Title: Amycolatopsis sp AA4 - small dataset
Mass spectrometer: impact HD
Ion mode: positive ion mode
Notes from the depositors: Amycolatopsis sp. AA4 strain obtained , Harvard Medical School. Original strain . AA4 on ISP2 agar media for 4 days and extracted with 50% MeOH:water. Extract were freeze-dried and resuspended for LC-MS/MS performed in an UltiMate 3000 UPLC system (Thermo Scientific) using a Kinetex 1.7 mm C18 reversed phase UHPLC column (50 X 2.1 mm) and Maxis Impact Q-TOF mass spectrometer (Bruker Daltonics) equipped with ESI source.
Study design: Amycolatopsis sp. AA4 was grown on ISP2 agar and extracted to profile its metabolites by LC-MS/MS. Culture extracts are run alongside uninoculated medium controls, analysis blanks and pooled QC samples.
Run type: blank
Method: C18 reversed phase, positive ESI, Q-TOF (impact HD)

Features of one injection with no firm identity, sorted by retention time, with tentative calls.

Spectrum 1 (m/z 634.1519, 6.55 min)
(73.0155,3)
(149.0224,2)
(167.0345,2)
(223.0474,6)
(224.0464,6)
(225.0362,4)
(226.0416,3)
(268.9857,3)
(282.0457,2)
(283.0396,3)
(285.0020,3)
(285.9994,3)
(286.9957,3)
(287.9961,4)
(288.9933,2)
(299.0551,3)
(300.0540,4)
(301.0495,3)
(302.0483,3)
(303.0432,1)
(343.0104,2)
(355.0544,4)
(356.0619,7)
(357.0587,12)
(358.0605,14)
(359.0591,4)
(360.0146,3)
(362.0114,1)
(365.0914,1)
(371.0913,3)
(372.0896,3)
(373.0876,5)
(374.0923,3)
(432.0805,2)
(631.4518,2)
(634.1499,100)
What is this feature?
No confident formula. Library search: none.

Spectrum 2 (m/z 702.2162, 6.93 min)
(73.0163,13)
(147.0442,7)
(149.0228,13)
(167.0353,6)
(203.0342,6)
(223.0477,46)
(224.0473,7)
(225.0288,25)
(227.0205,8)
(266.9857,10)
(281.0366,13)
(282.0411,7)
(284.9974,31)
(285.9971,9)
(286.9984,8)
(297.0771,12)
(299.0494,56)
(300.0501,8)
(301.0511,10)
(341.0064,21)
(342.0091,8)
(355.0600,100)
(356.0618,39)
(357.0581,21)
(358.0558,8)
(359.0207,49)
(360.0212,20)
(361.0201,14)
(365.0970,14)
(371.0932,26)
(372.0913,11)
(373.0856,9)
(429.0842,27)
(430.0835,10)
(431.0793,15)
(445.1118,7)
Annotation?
Tentative formulas, best first: C32H36N3O15+ 0.10. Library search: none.

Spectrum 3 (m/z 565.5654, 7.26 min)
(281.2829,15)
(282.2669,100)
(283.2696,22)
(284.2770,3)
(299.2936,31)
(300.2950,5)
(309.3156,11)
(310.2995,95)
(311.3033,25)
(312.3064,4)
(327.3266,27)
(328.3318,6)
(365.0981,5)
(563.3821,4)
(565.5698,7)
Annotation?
Tentative formulas, best first: C36H73N2O2+ 0.16. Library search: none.

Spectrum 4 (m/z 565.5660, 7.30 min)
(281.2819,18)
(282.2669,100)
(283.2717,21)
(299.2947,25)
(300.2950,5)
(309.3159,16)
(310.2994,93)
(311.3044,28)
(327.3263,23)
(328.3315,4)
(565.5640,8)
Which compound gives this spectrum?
Tentative formulas, best first: C36H73N2O2+ 0.27. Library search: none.

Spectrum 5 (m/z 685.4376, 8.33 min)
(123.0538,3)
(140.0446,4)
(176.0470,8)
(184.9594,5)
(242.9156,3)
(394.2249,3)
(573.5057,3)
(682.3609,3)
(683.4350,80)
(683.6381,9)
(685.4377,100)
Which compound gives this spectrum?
Best ion formula, uncertain: C42H63NaO4P+. This ion alone may not settle the call.

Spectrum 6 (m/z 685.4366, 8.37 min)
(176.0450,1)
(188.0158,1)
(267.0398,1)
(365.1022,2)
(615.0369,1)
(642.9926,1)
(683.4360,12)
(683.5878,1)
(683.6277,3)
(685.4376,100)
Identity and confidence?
Best ion formula, uncertain: C42H63NaO4P+. This ion alone may not settle the call.

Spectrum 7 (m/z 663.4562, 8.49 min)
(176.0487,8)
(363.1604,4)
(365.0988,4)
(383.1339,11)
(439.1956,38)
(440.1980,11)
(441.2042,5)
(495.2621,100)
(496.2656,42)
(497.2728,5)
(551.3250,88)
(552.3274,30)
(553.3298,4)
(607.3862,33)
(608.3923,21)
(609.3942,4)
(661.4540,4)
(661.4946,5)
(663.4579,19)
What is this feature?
Ion formula C42H64O4P+; adduct and structure open. This scan alone may not settle the call.

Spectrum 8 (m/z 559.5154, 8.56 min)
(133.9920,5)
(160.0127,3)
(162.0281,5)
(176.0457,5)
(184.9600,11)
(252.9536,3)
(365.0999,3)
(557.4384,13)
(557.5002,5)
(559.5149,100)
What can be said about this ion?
Reads as inorganic or metal-containing ion. This scan alone may not settle the call.

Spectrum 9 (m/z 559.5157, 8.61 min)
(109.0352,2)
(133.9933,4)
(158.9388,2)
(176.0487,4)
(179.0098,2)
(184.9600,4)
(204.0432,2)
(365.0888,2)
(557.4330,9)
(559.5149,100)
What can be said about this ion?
Reads as inorganic or metal-containing ion. This scan alone may not settle the call.

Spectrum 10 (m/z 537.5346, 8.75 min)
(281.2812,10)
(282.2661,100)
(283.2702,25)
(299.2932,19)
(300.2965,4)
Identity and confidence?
Tentative formulas, best first: C34H69N2O2+ 0.19. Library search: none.

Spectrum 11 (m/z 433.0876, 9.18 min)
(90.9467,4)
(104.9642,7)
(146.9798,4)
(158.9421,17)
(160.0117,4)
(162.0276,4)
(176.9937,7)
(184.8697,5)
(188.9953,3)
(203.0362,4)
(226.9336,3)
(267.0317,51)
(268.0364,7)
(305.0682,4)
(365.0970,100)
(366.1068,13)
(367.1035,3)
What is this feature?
Tentative formulas, best first: C18H22N2NaO5S2+ 0.09. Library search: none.

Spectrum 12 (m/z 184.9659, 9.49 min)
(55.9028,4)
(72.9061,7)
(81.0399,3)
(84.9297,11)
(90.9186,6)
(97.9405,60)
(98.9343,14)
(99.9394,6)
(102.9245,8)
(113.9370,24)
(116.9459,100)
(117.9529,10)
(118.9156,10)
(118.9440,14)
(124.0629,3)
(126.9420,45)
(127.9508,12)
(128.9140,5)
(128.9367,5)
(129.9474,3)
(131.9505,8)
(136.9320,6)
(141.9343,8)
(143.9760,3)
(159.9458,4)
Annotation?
Reads as inorganic or metal-containing ion.

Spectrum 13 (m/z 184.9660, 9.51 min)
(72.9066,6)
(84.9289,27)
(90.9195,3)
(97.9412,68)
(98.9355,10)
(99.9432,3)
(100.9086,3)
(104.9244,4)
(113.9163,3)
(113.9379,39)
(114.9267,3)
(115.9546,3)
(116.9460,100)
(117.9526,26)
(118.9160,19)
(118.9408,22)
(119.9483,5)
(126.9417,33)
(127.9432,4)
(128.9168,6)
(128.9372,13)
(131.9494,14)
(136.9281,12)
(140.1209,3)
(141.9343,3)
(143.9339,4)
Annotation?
Reads as inorganic or metal-containing ion.

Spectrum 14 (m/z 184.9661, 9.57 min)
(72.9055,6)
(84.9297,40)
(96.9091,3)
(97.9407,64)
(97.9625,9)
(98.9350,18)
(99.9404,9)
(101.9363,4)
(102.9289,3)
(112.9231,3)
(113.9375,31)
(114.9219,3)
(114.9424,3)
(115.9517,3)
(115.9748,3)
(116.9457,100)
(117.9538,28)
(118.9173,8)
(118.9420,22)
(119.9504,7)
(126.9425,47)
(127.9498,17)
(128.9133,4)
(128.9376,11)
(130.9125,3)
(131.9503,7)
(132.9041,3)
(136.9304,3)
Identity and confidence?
Reads as inorganic or metal-containing ion.

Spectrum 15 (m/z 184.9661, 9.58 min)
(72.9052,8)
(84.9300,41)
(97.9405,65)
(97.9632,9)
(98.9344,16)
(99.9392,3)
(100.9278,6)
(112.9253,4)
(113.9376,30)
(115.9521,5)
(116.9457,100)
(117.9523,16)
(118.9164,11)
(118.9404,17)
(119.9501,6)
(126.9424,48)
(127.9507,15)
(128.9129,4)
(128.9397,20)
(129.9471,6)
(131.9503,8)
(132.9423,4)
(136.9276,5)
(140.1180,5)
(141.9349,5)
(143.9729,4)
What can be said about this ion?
Reads as inorganic or metal-containing ion.

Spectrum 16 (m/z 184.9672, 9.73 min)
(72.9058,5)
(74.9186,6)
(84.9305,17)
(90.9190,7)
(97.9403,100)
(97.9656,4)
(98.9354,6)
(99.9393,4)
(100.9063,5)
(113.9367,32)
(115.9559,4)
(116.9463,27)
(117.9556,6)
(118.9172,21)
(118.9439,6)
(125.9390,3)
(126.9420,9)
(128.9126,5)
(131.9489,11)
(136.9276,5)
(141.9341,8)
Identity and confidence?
Reads as inorganic or metal-containing ion. This scan alone may not settle the call.
